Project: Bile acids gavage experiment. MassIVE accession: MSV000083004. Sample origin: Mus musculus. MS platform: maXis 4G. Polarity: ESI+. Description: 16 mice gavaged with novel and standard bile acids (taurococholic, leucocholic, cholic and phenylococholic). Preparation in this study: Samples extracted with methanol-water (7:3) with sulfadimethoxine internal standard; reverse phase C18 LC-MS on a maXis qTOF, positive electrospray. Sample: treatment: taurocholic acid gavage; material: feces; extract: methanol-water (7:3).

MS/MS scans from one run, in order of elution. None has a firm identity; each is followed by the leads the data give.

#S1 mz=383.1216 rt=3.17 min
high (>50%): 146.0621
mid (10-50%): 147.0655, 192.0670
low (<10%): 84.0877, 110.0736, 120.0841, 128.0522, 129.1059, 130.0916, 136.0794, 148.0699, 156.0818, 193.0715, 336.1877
Composition C20H19N2O6+; not identified further. This ion alone may not settle the call. Some main peaks are unassigned, so the spectrum may be mixed.

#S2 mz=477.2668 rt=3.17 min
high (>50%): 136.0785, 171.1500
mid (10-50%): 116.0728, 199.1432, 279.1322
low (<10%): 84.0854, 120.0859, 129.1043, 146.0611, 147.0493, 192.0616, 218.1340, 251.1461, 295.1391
Ion formula probably C24H37N4O6+. This scan alone may not settle the call. Some main peaks are unassigned, so the spectrum may be mixed.

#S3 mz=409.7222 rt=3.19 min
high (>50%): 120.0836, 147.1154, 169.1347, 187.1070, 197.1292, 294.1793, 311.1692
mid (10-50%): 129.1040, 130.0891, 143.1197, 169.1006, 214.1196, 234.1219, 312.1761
Fragments with one fitting formula: 169.1347 C9H17N2O+, 169.1006 C13H13+.

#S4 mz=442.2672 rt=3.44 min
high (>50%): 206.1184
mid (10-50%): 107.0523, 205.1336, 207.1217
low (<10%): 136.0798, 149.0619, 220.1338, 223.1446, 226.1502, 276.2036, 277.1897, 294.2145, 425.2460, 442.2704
Ion C25H36N3O4+, likely [M+H]+ of C25H35N3O4; structure open. Class: Phenols. (p = 0.83).
Possible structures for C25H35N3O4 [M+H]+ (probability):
- O=C(CCc1ccc(O)cc1)NCCCCNCCCNC(=O)CCc1ccc(O)cc1 (in silico) (0.09)
- NCCCCN(CCCNC(=O)CCc1ccc(O)cc1)C(=O)CCc1ccc(O)cc1 (in silico) (0.08)
- not listed (0.83)

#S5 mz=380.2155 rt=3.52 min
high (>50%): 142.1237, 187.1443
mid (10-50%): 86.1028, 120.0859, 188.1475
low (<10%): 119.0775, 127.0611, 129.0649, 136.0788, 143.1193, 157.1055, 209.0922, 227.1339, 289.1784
Fragment formulas: 209.0922 C10H13N2O3+, 187.1443 C9H19N2O2+, 142.1237 C8H16NO+. Ion C19H30N3O5+, likely [M+H]+ of C19H29N3O5; structure open. (p = 0.73).
Possible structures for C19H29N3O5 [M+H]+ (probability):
- Thr-Leu-Phe, CC(C)CC(NC(=O)C(N)C(C)O)C(=O)NC(Cc1ccccc1)C(=O)O (0.15)
- Phe-Thr-Leu, CC(C)CC(NC(=O)C(NC(=O)C(N)Cc1ccccc1)C(C)O)C(=O)O (0.07)
- Phe-Ile-Thr, CCC(C)C(NC(=O)C(N)Cc1ccccc1)C(=O)NC(C(=O)O)C(C)O (0.06)
- not listed (0.72)

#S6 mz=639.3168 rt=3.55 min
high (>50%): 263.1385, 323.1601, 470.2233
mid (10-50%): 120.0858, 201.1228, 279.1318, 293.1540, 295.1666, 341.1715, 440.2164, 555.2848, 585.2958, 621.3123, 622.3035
Ion C30H47N4O11+, likely [M+H]+ of C30H46N4O11; structure open. Class: Carboxylic acids and derivatives. This scan alone may not settle the call. (p = 0.87).
Possible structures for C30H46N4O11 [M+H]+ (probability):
- CC(C)CC(NC(=O)C(NCC(=O)C(O)C(O)C(O)CO)C(C)O)C(=O)NC(Cc1ccccc1)C(=O)N1CCCC1C(=O)O (in silico) (0.15)
- not listed (0.85)

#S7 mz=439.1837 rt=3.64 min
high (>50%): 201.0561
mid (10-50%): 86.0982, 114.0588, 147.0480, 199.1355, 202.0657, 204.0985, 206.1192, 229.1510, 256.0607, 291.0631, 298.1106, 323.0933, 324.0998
Ion formula probably C24H27N2O6+. This scan alone may not settle the call.

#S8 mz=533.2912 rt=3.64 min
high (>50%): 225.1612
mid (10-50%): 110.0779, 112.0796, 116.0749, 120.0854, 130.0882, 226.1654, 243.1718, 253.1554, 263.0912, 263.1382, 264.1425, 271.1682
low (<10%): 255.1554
Main product ions: 263.1382 C14H19N2O3+, 253.1554 C13H21N2O3+, 243.1718 C12H23N2O3+, 225.1612 C12H21N2O2+. Ion C27H41N4O7+, likely [M+H]+ of C27H40N4O7; structure open. (p = 0.88)

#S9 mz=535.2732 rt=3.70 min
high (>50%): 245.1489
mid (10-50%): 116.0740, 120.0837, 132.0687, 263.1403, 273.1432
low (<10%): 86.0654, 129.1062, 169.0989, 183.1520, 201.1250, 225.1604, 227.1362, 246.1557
Assigned ions: 263.1403 C14H19N2O3+, 245.1489 C11H21N2O4+. Ion formula probably C26H39N4O8+. (p = 0.69)

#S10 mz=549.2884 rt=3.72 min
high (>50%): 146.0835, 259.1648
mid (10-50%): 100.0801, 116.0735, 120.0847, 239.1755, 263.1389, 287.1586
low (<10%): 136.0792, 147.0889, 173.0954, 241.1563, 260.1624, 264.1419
Peaks explained: 263.1389 C14H19N2O3+, 259.1648 C12H23N2O4+, 241.1563 C12H21N2O3+, 239.1755 C13H23N2O2+. Ion formula probably C27H41N4O8+. (p = 0.63)

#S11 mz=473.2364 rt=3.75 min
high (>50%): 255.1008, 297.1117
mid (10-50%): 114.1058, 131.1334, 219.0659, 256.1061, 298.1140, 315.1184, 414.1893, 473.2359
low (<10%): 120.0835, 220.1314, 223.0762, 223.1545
Ion formula probably C24H33N4O6+. This spectrum alone may not be enough to confirm it. (p = 0.59).
Possible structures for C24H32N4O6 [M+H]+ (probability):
- CC(C)C(NC(=O)C1CCCN1C(=O)C(Cc1ccccc1)NC(=O)C1CCC(=O)N1)C(=O)O (in silico) (0.11)
- not listed (0.89)

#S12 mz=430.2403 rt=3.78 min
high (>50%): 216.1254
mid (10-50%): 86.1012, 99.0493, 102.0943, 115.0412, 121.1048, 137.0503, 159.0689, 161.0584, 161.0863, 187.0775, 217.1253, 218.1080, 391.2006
Composition C21H36NO8+; not identified further. This scan alone may not settle the call. Some main peaks are unassigned, so the spectrum may be mixed.

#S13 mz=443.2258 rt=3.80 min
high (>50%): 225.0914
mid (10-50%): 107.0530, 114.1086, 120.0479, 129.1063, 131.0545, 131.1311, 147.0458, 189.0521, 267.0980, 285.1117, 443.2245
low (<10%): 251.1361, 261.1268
Ion C23H31N4O5+, likely [M+H]+ of C23H30N4O5; structure open. This scan alone may not settle the call. (p = 0.85)

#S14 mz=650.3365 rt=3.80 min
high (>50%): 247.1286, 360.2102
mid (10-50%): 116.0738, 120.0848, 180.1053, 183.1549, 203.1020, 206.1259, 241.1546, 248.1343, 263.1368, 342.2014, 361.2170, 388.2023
Ion C31H48N5O10+, likely [M+H]+ of C31H47N5O10; structure open. This scan alone may not settle the call. (p = 0.72)

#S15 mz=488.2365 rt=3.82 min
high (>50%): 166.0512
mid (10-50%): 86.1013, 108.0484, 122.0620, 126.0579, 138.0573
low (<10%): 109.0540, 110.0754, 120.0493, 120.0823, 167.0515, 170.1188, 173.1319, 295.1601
Fragments with one fitting formula: 173.1319 C13H17+.

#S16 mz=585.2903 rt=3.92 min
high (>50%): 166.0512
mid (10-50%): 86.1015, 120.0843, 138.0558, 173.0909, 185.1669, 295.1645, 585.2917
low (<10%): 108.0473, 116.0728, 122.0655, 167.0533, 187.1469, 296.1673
Fragments with one fitting formula: 138.0558 C7H8NO2+.

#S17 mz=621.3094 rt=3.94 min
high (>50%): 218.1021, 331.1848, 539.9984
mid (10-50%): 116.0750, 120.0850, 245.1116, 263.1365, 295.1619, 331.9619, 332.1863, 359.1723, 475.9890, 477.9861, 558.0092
Ion formula probably C30H45N4O10+. This scan alone may not settle the call.

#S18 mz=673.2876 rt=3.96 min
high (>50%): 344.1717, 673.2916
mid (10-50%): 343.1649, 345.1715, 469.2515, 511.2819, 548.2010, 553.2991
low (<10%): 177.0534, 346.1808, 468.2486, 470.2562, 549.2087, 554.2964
Tentative formulas, best first: C29H45N4O14+ 0.09.

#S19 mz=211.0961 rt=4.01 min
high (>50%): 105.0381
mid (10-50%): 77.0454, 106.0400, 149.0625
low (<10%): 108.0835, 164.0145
Composition C11H15O4+; not identified further. This scan alone may not settle the call. Some main peaks are unassigned, so the spectrum may be mixed.

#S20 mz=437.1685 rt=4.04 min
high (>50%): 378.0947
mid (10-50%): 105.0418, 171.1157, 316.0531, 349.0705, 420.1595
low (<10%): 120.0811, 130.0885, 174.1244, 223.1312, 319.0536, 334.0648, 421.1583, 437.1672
Fragments with one fitting formula: 120.0811 C8H10N+.

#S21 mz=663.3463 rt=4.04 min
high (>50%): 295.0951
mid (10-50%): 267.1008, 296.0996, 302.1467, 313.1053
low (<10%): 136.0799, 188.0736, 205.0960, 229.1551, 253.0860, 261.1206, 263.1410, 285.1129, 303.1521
[M+H]+ of C35H46N6O7; a weak lead is Tynorphin, CC(C)C(N)C(=O)NC(C(=O)NC(Cc1ccc(O)cc1)C(=O)N1CCCC1C(=O)NC(Cc1c[nH]c2ccccc12)C(=O)O)C(C)C or something close to it. This scan alone may not settle the call. (p = 0.59).
Possible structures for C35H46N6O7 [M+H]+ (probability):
- Tynorphin, CC(C)C(N)C(=O)NC(C(=O)NC(Cc1ccc(O)cc1)C(=O)N1CCCC1C(=O)NC(Cc1c[nH]c2ccccc12)C(=O)O)C(C)C (0.59)
- not listed (0.41)

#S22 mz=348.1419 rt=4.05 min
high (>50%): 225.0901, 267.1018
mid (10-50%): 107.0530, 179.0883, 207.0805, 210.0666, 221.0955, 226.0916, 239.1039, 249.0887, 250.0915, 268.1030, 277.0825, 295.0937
Composition C18H22NO6+; not identified further. This scan alone may not settle the call.

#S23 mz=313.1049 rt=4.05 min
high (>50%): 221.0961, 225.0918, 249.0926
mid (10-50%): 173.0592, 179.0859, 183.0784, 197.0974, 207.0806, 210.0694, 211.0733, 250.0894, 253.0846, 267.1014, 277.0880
Fragment formulas: 249.0926 C17H13O2+, 225.0918 C15H13O2+, 221.0961 C16H13O+. Ion C18H17O5+, likely [M+H]+ of C18H16O5; structure open. (p = 0.87)

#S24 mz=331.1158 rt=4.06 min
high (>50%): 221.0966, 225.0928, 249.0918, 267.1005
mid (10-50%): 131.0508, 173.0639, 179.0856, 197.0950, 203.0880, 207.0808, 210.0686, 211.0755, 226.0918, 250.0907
Fragments: 267.1005 C17H15O3+, 249.0918 C17H13O2+, 221.0966 C16H13O+. Ion C18H19O6+, likely [M+H]+ of C18H18O6; structure open. (p = 0.96)

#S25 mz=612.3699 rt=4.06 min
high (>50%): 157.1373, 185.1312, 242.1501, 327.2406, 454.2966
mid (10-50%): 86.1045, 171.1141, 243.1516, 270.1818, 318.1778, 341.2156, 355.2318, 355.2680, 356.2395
Ion formula probably C28H50N7O8+. This scan alone may not settle the call. (p = 0.66)

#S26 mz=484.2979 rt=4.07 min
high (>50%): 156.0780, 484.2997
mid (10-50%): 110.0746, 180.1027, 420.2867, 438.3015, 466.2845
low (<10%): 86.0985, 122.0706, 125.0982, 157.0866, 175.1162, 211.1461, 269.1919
Mass differences fit CH2O2 + H2O to 420.2867. Fragments with one fitting formula: 157.0866 C8H13O3+, 122.0706 C6H8N3+.

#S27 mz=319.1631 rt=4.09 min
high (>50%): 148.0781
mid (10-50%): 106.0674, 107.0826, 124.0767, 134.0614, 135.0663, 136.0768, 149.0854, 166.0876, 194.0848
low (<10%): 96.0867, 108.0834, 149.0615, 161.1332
Ion formula probably C17H23N2O4+. This scan alone may not settle the call. Some main peaks are unassigned, so the spectrum may be mixed.

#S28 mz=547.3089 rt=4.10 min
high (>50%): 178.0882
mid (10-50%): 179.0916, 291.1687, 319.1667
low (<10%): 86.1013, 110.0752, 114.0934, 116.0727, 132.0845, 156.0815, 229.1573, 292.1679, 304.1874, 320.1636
Main product ions: 319.1667 C17H23N2O4+, 156.0815 C11H10N+. Ion C28H43N4O7+, likely [M+H]+ of C28H42N4O7; structure open. Some main peaks are unassigned, so the spectrum may be mixed.

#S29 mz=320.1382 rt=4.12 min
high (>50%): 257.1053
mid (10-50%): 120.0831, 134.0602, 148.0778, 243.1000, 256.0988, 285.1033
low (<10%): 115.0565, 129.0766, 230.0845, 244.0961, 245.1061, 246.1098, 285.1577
Fragment formulas: 285.1033 C16H14FN2O2+, 244.0961 C14H14NO3+, 148.0778 C6H11FNO2+, 134.0602 C8H8NO+, 115.0565 C6H8FO+. Ion formula probably C16H19FN3O3+. (p = 0.79)
